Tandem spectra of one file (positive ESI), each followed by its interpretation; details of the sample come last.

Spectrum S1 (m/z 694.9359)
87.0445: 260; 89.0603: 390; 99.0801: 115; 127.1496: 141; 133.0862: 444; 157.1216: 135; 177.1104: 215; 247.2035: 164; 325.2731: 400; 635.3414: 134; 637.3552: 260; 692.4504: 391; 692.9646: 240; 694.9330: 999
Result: By mass alone: 89.0603 C4H9O2+, 87.0445 C4H7O2+. Often a marker: 89.0603 (polyethylene glycol unit); isomers are possible. RT 390 s.

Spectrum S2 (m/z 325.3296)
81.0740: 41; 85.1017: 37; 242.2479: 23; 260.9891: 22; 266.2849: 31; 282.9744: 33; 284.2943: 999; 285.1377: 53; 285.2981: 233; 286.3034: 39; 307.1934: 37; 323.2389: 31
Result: Tentative composition C21H42NO+. What was isolated is the M+1 isotope of that ion. Estimated probability 0.52. RT 509 s.

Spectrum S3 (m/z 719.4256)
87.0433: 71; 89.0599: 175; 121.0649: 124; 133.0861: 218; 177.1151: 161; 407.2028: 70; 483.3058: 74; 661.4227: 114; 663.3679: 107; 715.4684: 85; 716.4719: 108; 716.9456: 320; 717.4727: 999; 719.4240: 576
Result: By mass alone: 121.0649 C8H9O+, 89.0599 C4H9O2+, 87.0433 C4H7O2+. Often a marker: 89.0599 (polyethylene glycol unit); isomers are possible. RT 389 s.

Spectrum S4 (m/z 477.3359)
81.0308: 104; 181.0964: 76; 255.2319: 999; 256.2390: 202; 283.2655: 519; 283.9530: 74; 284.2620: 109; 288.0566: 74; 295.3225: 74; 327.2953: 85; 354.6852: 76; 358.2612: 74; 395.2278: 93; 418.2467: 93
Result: Tentative composition C30H46NaO3+. Another ion of the same compound would help confirm this. Estimated probability 0.70. RT 447 s.
Annotated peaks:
  81.0308 C3H6NaO+
  255.2319 C16H31O2+

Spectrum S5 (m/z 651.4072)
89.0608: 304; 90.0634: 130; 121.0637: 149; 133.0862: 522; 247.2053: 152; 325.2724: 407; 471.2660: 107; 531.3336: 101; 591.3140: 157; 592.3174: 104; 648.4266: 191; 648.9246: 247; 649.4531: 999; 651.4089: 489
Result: Tentative composition C34H60NaO10+. Another ion of the same compound would help confirm this. RT 392 s.

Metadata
Species: Homo sapiens
Mass spectrometer: maXis impact HD
Study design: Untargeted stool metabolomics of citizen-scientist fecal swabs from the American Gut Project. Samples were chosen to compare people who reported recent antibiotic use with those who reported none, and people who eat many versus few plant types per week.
Material: stool (fecal swab)
Method: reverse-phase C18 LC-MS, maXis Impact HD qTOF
Extract: 90% ethanol-water
Dataset: American Gut Phase 1 - Metabolomics
Tags: human, stool, fecal, metabolome
MassIVE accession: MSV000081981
